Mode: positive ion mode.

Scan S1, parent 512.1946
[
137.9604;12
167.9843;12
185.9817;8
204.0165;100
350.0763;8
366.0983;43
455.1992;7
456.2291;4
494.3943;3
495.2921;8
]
The ion is C20H34NO14+. This scan alone may not settle the call. Some main peaks are unassigned, so the spectrum may be mixed. It comes off at 2004 s.

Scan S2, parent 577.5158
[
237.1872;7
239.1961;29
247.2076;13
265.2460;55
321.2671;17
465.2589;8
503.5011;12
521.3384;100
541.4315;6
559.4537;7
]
Tentative composition C37H69O4+. This scan alone may not settle the call. Some main peaks are unassigned, so the spectrum may be mixed. It comes off at 1988 s.

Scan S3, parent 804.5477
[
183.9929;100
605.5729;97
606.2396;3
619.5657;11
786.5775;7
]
A weak lead: PC 38:7, C46H78NO8P, [M+H]+. This scan alone may not settle the call. Confidence 0.55. It comes off at 1990 s.

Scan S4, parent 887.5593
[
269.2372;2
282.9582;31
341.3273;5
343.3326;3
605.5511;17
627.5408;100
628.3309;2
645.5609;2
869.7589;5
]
Tentative composition C47H84O13P+. This scan alone may not settle the call. It comes off at 2023 s.

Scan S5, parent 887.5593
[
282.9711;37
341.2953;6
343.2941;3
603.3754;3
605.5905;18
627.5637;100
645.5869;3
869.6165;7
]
Tentative composition C47H84O13P+. This scan alone may not settle the call. It comes off at 1958 s.

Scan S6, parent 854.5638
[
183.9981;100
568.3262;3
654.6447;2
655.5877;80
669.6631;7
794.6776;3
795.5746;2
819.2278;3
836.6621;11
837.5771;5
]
Tentative composition C50H81NO8P+. This scan alone may not settle the call. Some main peaks are unassigned, so the spectrum may be mixed. It comes off at 1978 s.

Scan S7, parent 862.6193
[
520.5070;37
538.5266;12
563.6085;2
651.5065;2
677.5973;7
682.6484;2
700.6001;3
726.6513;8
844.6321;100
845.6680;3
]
Tentative composition C46H88NO13+. Some main peaks are unassigned, so the spectrum may be mixed. It comes off at 2003 s.

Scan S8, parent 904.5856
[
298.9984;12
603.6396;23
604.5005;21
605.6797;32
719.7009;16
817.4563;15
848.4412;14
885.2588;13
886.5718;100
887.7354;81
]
Tentative composition C47H87NO13P+. It comes off at 1986 s.

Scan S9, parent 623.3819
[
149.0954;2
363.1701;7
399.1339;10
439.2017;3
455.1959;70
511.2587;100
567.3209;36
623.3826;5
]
Ranked ion formulas (unconfirmed): C38H56O5P+ 0.34. Losses from the precursor: C4H8 to 567.3209. It comes off at 1974 s.

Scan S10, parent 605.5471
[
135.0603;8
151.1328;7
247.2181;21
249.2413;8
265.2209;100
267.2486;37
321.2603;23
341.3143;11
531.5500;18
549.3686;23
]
Tentative composition C39H73O4+. It comes off at 1990 s.

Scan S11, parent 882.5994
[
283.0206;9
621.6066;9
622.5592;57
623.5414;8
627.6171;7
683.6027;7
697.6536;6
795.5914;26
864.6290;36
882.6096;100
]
Tentative composition C45H89NO13P+. Another ion of the same compound would help confirm this. Confidence 0.74. It comes off at 1966 s.
Peak assignments: 283.0206 C8H12O9P+ | 882.6096 C45H89NO13P+ precursor

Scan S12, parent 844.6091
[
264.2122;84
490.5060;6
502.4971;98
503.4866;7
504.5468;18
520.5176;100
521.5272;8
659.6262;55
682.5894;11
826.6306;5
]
Likely the lipid Hex2Cer 34:1;O2 (C46H87NO13, [M+H-H2O]+). This scan alone may not settle the call. Confidence 0.72. It comes off at 2006 s.
Peak assignments: 502.4971 C34H64NO+ | 504.5468 C35H70N+ | 521.5272 C35H69O2+

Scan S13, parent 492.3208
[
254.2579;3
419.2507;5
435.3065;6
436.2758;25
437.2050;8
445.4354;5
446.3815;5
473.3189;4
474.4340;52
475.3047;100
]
Tentative composition C28H47NO4P+. Another ion of the same compound would help confirm this. Some main peaks are unassigned, so the spectrum may be mixed. It comes off at 1983 s.

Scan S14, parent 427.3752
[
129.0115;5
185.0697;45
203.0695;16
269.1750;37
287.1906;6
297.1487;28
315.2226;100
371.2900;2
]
The ion is C26H51O4+. This scan alone may not settle the call. Some main peaks are unassigned, so the spectrum may be mixed. It comes off at 1973 s.

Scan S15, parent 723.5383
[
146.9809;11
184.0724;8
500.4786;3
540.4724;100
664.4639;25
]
A weak lead: SM 34:2;O2, C39H77N2O6P, [M+Na]+. Confidence 0.54. It comes off at 1997 s.
Peak assignments: 146.9809 C2H5NaO4P+ | 540.4724 C34H63NNaO2+ | 664.4639 C36H68NNaO6P+

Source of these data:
Source: Homo sapiens
Mass spectrometer: LTQ Orbitrap Velos
Study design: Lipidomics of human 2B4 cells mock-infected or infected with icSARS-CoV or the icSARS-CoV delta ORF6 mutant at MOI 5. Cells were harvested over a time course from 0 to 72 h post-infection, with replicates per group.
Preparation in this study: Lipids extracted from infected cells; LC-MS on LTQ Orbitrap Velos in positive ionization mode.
Treatment: icSARS-CoV infection
Material: cells
Time: 12 h post-infection
Method: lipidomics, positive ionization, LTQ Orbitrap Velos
Strain: 2B4
Dose: MOI 5
Dataset: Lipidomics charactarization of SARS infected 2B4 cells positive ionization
